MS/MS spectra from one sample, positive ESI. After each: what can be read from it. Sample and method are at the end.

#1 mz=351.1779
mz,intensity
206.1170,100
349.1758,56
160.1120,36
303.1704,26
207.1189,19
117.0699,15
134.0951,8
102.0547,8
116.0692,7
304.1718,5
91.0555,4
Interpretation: Low-mass fragments fit 160.1120 C11H14N+, 117.0699 C9H9+, 102.0547 C4H8NO2+. Retention time: 156 s.

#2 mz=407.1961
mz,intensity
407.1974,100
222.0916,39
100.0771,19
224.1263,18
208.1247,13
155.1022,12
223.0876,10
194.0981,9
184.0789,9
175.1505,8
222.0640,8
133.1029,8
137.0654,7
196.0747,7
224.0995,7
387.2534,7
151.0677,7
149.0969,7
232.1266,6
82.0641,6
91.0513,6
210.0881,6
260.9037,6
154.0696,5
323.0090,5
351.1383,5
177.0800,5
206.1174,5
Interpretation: [M+H]+ of C24H26N2O4; best candidate, uncertain: Carvedilol, COc1ccccc1OCCNCC(O)COc1cccc2[nH]c3ccccc3c12. Retention time: 244 s.

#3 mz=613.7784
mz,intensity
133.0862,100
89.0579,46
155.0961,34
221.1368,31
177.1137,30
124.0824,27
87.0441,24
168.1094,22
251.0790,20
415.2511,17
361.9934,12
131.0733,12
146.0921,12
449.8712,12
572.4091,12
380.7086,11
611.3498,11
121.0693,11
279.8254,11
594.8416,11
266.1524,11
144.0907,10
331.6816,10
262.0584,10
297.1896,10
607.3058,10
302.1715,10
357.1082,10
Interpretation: Low-mass fragments fit 146.0921 C5H12N3O2+, 87.0441 C4H7O2+. Retention time: 257 s.

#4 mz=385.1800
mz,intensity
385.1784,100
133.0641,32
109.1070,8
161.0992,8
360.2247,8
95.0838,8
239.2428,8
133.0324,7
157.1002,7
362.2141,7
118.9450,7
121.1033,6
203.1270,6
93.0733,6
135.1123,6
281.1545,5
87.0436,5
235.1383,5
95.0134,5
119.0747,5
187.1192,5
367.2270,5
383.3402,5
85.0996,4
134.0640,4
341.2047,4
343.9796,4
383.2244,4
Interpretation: Low-mass fragments fit 157.1002 C12H13+, 135.1123 C5H15N2O2+, 87.0436 C4H7O2+. Retention time: 360 s.

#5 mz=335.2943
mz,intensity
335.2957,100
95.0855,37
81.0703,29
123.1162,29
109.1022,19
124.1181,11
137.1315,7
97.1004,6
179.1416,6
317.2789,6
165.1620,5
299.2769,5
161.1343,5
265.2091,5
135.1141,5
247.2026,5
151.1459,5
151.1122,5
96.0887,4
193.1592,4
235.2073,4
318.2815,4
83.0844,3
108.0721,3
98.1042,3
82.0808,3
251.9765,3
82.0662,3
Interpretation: Ranked ion formulas (unconfirmed): C22H39O2+ (38% of fragment height). Low-mass fragments fit 137.1315 C10H17+, 123.1162 C9H15+, 97.1004 C7H13+, 95.0855 C7H11+, 81.0703 C6H9+. Retention time: 479 s.

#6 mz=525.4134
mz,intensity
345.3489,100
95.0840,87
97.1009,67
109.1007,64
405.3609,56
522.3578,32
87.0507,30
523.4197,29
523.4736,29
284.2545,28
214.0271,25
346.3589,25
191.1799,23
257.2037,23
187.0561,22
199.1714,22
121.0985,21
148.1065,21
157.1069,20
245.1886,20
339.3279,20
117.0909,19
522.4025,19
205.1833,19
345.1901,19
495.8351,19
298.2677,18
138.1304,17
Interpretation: Losses from the precursor: C6H12O6 to 345.3489. Low-mass fragments fit 117.0909 C6H13O2+, 109.1007 C8H13+, 97.1009 C7H13+. Retention time: 513 s.

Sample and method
Species: Homo sapiens
MS platform: maXis impact HD
Study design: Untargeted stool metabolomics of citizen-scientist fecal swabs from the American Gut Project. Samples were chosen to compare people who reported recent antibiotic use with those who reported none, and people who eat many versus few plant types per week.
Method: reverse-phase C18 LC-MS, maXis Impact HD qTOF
Extract: 90% ethanol-water
Material: stool (fecal swab)
Data set: American Gut Phase 1 - Metabolomics
Tags: human, stool, fecal, metabolome
Repository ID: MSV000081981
